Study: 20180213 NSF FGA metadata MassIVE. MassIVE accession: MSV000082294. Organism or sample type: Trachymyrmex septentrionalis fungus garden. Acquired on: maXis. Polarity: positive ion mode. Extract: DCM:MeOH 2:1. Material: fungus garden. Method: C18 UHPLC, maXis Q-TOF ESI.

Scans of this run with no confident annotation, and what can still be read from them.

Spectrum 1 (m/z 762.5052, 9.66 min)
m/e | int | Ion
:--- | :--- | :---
120.964 | 21 | 
145.999 | 9 | 
163.151 | 9 | 
164.008 | 100 | C2H8NNaO4P+
184.076 | 28 | C12H10NO+
207.103 | 9 | 
349.158 | 9 | 
439.214 | 12 | 
457.224 | 11 | 
458.220 | 10 | 
599.502 | 43 | 
600.515 | 14 | 
621.481 | 84 | C39H66NaO4+
622.476 | 17 | 
651.421 | 11 | 
719.461 | 61 | C39H69NaO8P+ (C2H5N lost)
720.444 | 15 | 
762.507 | 50 | C41H74NNaO8P+ (precursor)
-> Tentative composition C41H74NNaO8P+.

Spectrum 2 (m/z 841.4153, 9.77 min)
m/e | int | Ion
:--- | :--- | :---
107.050 | 37 | C7H7O+
149.060 | 17 | C9H9O2+
159.078 | 11 | 
163.112 | 34 | C11H15O+
163.152 | 10 | 
164.121 | 9 | 
219.166 | 17 | 
247.139 | 10 | 
265.103 | 14 | 
311.110 | 10 | C15H19O7+
321.154 | 13 | C14H25O8+
415.176 | 16 | C23H27O7+
563.226 | 100 | C32H35O9+
564.229 | 37 | 
565.242 | 12 | C32H37O9+
619.230 | 10 | 
619.285 | 71 | C36H43O9+
620.301 | 18 | 
-> Tentatively CC(C)(C)c1cc(CCC(=O)OCC(COC(=O)CCc2ccc(O)cc2)(COC(=O)CCc2ccc(O)cc2)COC(=O)CCc2ccc(O)cc2)cc(C(C)(C)C)c1O (C49H60O12, [M+H]+). This scan alone may not settle the call.
Candidates for C49H60O12 [M+H]+, with the chance of each: CC(C)(C)c1cc(CCC(=O)OCC(COC(=O)CCc2ccc(O)cc2)(COC(=O)CCc2ccc(O)cc2)COC(=O)CCc2ccc(O)cc2)cc(C(C)(C)C)c1O: 0.59 | something else: 0.41

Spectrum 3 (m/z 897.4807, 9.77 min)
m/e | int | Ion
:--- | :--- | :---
107.048 | 11 | C7H7O+
121.068 | 11 | 
159.075 | 13 | 
163.114 | 16 | 
191.047 | 10 | 
275.161 | 10 | 
415.176 | 19 | 
471.234 | 12 | 
563.219 | 100 | 
564.230 | 64 | 
565.236 | 13 | 
619.289 | 52 | C36H43O9+
620.297 | 27 | 
675.353 | 35 | C40H51O9+
676.366 | 15 | 
677.365 | 21 | C40H53O9+
711.276 | 12 | C41H43O11+
733.412 | 10 | 
-> Tentative composition C53H69O12+.
Candidates for C53H68O12 [M+H]+, with the chance of each: CC(C)(C)c1cc(CCC(=O)OCC(COC(=O)CCc2ccc(O)cc2)(COC(=O)CCc2ccc(O)cc2)COC(=O)CCc2cc(C(C)(C)C)c(O)c(C(C)(C)C)c2)ccc1O (in silico): 0.14 | something else: 0.86

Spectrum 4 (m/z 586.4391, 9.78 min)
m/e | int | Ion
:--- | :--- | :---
150.066 | 3 | 
209.153 | 3 | 
231.077 | 4 | 
282.233 | 3 | 
306.136 | 5 | 
362.188 | 23 | C20H29NO3P+
363.190 | 5 | 
418.250 | 48 | C24H37NO3P+
419.254 | 17 | 
474.260 | 5 | 
474.313 | 100 | C28H45NO3P+
475.319 | 39 | 
476.323 | 4 | 
530.379 | 27 | C32H53NO3P+ (C4H8 lost)
531.383 | 12 | 
532.388 | 3 | 
558.024 | 3 | 
586.440 | 6 | C36H61NO3P+ (precursor)
-> Likely formula C36H60NO3P ([M+H]+, ion C36H61NO3P+).
Candidates for C36H60NO3P [M+H]+, with the chance of each: CCCCN(CCCC)P(=O)(Oc1ccc(C(C)(C)C)cc1C(C)(C)C)Oc1ccc(C(C)(C)C)cc1C(C)(C)C (in silico): 0.11 | CC(C)(C)c1cc(C(C)(C)C)c(OP(N)(=O)Oc2c(C(C)(C)C)cc(C(C)(C)C)cc2C(C)(C)C)c(C(C)(C)C)c1 (in silico): 0.03 | something else: 0.86

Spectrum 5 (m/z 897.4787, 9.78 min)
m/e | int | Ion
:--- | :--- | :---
107.049 | 14 | C7H7O+
163.111 | 19 | C11H15O+
201.089 | 15 | C13H13O2+
219.179 | 18 | 
267.118 | 12 | C21H15+
415.176 | 17 | C23H27O7+
416.182 | 11 | 
471.240 | 21 | 
527.300 | 9 | C31H43O7+
563.232 | 100 | 
564.231 | 37 | 
565.229 | 15 | C28H37O12+
619.288 | 77 | C36H43O9+
620.285 | 29 | 
675.344 | 34 | 
676.355 | 22 | 
677.358 | 10 | 
729.277 | 9 | 
-> Tentative composition C53H69O12+.
Candidates for C53H68O12 [M+H]+, with the chance of each: CC(C)(C)c1cc(CCC(=O)OCC(COC(=O)CCc2ccc(O)cc2)(COC(=O)CCc2ccc(O)cc2)COC(=O)CCc2cc(C(C)(C)C)c(O)c(C(C)(C)C)c2)ccc1O (in silico): 0.14 | something else: 0.86

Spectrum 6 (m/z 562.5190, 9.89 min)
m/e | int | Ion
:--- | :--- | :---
122.088 | 10 | 
199.143 | 12 | 
206.190 | 100 | C14H24N+
207.187 | 10 | 
233.747 | 12 | 
234.221 | 92 | C16H28N+
235.222 | 26 | 
236.253 | 10 | 
247.167 | 11 | C16H23O2+
270.182 | 11 | 
282.275 | 11 | 
283.287 | 27 | 
295.275 | 11 | 
310.306 | 11 | 
503.330 | 10 | 
545.457 | 11 | 
559.364 | 10 | 
560.389 | 18 | 
-> A weak lead: Cer 36:3;O2, C36H67NO3, [M+H]+.

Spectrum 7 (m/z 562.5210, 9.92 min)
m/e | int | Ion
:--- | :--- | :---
106.075 | 11 | 
108.082 | 7 | 
119.082 | 7 | 
167.989 | 8 | 
168.997 | 9 | 
179.169 | 7 | 
206.100 | 11 | 
206.188 | 100 | C14H24N+
207.194 | 16 | 
209.121 | 11 | 
210.130 | 7 | 
219.176 | 7 | C15H23O+
282.279 | 11 | C18H36NO+
310.315 | 19 | 
317.061 | 8 | 
377.178 | 7 | 
559.390 | 9 | 
559.430 | 7 | 
-> A weak lead: Cer 36:3;O2, C36H67NO3, [M+H]+. This scan alone may not settle the call.

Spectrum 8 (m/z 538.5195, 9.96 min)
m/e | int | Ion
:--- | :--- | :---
135.117 | 3 | 
196.206 | 16 | C13H26N+
197.209 | 3 | 
208.206 | 100 | C14H26N+
209.210 | 11 | 
210.214 | 2 | 
226.214 | 17 | 
264.277 | 2 | 
280.870 | 2 | 
282.281 | 2 | 
312.327 | 2 | 
318.812 | 2 | 
363.814 | 2 | 
380.367 | 2 | 
-> A weak lead: Cer 34:1;O2, C34H67NO3, [M+H]+. This scan alone may not settle the call.
